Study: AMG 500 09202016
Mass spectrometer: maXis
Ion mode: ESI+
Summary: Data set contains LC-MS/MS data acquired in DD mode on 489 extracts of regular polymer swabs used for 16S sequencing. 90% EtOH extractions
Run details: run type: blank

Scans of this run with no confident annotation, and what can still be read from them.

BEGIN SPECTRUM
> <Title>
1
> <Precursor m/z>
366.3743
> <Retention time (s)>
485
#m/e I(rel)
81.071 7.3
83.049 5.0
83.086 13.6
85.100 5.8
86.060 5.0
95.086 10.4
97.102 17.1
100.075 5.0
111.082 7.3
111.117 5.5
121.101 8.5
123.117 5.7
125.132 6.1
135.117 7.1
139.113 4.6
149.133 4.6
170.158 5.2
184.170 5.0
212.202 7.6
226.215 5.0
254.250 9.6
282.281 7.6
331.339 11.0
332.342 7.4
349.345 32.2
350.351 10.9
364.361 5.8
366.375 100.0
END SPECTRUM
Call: Mass differences fit H2O + NH3 to 331.339. Assigned ions: 349.345 C24H45O+, 97.102 C7H13+. Tentatively the lipid FA 24:1 amide (C24H47NO, [M+H]+). (p = 0.51)

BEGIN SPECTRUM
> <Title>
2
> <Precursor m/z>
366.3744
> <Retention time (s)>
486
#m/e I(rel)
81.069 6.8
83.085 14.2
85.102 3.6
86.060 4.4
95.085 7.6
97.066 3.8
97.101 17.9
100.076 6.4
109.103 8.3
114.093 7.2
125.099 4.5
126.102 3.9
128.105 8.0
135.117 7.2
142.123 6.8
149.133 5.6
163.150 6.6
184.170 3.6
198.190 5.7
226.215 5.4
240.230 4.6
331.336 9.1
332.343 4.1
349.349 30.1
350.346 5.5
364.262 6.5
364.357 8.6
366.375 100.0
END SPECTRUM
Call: Mass differences fit NH3 to 349.349, H2O + NH3 to 331.336. The ion is C24H48NO+.

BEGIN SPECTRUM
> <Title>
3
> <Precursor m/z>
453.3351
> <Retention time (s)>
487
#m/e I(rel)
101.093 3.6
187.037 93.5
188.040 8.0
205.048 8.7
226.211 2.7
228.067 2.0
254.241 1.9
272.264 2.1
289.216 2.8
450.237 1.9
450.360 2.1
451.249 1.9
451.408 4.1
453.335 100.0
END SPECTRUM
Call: Ion formula probably C30H45O3+. A better scan would help confirm this.

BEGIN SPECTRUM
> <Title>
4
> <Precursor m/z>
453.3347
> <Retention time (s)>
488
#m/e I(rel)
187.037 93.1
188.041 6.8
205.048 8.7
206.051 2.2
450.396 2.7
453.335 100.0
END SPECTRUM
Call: Ion formula probably C30H45O3+. A better scan would help confirm this.

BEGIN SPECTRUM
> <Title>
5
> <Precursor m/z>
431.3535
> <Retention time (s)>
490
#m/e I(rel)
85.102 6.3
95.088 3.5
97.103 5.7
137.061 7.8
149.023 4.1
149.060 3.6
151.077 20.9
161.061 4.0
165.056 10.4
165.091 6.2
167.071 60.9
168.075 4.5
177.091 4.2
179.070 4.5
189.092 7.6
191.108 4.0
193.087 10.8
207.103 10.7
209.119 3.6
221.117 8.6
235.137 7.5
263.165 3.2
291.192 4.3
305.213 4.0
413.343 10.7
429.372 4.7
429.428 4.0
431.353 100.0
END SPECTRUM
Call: Mass differences fit H2O to 413.343. Ion formula probably C28H47O3+. A better scan would help confirm this.

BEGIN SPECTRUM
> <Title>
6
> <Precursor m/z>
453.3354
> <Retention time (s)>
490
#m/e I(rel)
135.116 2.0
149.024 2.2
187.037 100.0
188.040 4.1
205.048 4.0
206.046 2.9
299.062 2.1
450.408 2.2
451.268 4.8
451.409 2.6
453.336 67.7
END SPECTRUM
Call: Ion formula probably C28H46NaO3+. (p = 0.58).
Candidates for C28H46O3 [M+Na]+, with the chance of each: Cc1c(O)cc2c(c1C=O)OC(C)(CCCC(C)CCCC(C)CCCC(C)C)CC2 0.11; Cc1cc(O)c(C=O)c2c1OC(C)(CCCC(C)CCCC(C)CCCC(C)C)CC2 0.10; CC(=O)c1c(O)ccc2c1OC(C)(CCCC(C)CCCC(C)CCCC(C)C)CC2 0.06; CC(=O)c1cc2c(cc1O)OC(C)(CCCC(C)CCCC(C)CCCC(C)C)CC2 0.04; not listed 0.69

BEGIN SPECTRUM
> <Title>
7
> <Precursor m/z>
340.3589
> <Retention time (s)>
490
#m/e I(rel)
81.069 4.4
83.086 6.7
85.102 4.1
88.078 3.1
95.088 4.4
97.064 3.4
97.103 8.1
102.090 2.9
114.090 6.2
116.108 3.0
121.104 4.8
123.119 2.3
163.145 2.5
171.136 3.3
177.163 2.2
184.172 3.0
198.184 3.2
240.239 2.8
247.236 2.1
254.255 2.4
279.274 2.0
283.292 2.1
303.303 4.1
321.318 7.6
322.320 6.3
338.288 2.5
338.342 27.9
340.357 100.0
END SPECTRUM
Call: The ion is C22H46NO+. A better scan would help confirm this.

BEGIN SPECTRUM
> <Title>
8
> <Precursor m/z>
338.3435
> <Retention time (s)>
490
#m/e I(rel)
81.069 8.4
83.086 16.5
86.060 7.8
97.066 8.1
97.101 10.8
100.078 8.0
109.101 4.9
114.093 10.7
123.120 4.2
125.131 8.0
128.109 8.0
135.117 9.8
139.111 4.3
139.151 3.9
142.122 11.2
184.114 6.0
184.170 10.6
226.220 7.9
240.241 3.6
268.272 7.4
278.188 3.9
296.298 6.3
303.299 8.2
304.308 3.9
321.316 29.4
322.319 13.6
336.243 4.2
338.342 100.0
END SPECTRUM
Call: Mass differences fit NH3 to 321.316. Tentatively the lipid FA 22:1 amide (C22H43NO, [M+H]+).

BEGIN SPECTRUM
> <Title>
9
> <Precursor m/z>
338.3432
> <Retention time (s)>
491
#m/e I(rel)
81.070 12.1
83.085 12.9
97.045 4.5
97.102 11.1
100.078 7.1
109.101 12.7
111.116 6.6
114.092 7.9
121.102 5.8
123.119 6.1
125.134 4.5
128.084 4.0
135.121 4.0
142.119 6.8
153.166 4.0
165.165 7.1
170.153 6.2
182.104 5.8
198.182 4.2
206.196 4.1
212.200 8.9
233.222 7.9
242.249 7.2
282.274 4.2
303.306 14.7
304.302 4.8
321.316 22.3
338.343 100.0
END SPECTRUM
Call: Mass differences fit NH3 to 321.316, H2O + NH3 to 303.306. Tentatively the lipid FA 22:1 amide (C22H43NO, [M+H]+). (p = 0.59)

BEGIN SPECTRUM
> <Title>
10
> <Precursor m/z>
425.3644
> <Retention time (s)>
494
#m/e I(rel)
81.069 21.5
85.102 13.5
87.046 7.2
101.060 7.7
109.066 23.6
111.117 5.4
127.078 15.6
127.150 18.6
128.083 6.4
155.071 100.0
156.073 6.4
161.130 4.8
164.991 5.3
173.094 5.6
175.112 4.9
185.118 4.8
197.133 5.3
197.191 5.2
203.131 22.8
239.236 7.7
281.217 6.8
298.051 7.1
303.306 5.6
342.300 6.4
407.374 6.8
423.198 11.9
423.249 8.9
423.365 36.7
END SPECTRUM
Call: Ion formula probably C26H49O4+. Likely class: Fatty Acyls. (p = 0.69).
Candidates for C26H48O4 [M+H]+, with the chance of each: DINCH, CC(C)CCCCCCOC(=O)C1CCCCC1C(=O)OCCCCCCC(C)C 0.30; dinonyl cyclohexane-1,2-dicarboxylate, CCCCCCCCCOC(=O)C1CCCCC1C(=O)OCCCCCCCCC 0.15; not listed 0.55

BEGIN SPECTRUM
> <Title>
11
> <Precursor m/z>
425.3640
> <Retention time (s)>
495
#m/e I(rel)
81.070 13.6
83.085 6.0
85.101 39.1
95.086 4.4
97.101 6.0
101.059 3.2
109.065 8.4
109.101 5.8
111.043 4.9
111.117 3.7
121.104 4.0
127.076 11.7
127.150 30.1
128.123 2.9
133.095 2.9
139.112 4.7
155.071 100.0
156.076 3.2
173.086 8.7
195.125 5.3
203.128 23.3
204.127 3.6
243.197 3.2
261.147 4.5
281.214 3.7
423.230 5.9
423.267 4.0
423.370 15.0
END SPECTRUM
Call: Fragments: 203.128 C10H19O4+, 155.071 C8H11O3+, 85.101 C6H13+. [M+H]+ of C26H48O4, probably DINCH, CC(C)CCCCCCOC(=O)C1CCCCC1C(=O)OCCCCCCC(C)C. Likely class: Fatty Acyls. (p = 0.76).
Candidates for C26H48O4 [M+H]+, with the chance of each: DINCH, CC(C)CCCCCCOC(=O)C1CCCCC1C(=O)OCCCCCCC(C)C 0.76; dinonyl cyclohexane-1,2-dicarboxylate, CCCCCCCCCOC(=O)C1CCCCC1C(=O)OCCCCCCCCC 0.04; not listed 0.20

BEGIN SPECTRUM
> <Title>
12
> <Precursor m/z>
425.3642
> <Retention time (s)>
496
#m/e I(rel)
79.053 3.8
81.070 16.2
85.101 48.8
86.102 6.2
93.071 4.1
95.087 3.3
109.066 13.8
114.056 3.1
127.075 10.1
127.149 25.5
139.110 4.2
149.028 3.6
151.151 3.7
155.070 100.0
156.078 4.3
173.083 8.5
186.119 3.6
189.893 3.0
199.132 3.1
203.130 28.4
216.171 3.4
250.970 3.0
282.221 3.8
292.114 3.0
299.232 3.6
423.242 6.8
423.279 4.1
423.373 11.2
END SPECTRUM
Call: Tentative formulas, best first: C26H49O4+, score 0.42. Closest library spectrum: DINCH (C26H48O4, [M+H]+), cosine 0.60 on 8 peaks; too weak to name it.

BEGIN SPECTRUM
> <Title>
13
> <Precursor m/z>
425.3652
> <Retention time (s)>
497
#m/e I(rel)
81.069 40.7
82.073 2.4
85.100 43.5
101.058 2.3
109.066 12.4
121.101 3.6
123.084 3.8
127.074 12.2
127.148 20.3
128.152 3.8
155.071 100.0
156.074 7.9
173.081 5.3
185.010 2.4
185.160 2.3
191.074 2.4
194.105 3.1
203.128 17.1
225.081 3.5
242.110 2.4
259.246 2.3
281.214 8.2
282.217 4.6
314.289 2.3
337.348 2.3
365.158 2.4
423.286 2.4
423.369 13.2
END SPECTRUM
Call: No confident match or formula.

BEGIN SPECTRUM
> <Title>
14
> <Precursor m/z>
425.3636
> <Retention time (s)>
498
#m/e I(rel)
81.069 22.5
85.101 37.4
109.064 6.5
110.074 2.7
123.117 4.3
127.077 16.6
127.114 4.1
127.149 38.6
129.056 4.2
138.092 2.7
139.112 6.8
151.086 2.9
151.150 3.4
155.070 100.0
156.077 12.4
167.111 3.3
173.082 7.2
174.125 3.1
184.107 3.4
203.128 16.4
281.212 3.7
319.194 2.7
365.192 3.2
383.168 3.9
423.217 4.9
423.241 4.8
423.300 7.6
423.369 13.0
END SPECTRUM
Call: [M+H]+ of C26H48O4, probably DINCH, CC(C)CCCCCCOC(=O)C1CCCCC1C(=O)OCCCCCCC(C)C. Likely class: Fatty Acyls. (p = 0.77).
Candidates for C26H48O4 [M+H]+, with the chance of each: DINCH, CC(C)CCCCCCOC(=O)C1CCCCC1C(=O)OCCCCCCC(C)C 0.77; dinonyl cyclohexane-1,2-dicarboxylate, CCCCCCCCCOC(=O)C1CCCCC1C(=O)OCCCCCCCCC 0.04; not listed 0.19

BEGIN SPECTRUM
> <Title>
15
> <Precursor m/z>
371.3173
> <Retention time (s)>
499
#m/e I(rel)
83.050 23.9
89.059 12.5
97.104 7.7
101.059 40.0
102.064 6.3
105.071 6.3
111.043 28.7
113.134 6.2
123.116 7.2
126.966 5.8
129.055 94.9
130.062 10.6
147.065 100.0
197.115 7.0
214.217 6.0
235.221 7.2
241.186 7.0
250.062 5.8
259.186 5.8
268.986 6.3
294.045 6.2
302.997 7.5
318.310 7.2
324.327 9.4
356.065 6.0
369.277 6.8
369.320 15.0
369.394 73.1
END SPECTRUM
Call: Ion formula probably C22H43O4+. (p = 0.89)

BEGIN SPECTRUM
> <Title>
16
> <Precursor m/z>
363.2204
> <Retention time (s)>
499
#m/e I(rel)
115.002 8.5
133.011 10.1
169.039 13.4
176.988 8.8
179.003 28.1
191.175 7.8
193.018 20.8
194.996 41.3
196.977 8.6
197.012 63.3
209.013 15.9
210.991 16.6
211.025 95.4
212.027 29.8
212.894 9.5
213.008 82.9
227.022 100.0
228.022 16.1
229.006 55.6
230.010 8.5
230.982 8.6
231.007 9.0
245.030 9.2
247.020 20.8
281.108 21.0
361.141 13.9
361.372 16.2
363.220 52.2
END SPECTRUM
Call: No confident match or formula.

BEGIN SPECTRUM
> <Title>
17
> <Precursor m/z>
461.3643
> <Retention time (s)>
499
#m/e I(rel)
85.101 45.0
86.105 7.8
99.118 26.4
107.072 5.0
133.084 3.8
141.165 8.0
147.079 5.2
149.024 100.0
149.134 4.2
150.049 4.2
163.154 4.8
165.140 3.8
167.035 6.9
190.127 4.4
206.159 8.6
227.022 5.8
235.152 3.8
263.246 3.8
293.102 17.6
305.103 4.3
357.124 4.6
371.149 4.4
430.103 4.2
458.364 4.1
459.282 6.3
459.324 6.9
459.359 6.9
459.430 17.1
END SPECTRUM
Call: Likely formula C29H48O4 ([M+H]+, ion C29H49O4+). (p = 0.84)

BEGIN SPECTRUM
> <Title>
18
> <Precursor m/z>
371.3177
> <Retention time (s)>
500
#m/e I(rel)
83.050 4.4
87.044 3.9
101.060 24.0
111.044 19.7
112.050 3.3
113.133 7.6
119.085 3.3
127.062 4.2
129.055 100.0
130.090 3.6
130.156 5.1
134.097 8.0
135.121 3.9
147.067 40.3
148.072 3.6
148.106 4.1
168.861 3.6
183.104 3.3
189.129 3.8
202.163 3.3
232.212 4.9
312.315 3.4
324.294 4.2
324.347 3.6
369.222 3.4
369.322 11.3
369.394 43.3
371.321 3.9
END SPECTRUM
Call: The ion is C22H43O4+. A better scan would help confirm this. (p = 0.91)

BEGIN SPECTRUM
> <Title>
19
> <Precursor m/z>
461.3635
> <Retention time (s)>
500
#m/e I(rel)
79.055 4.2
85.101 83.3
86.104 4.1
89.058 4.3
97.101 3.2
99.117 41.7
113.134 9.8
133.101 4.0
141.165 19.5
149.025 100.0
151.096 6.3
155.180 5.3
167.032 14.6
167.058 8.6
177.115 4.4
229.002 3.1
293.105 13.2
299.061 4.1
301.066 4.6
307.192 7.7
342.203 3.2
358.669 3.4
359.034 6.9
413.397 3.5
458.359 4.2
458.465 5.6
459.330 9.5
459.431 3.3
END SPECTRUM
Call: The ion is C29H49O4+. A better scan would help confirm this.
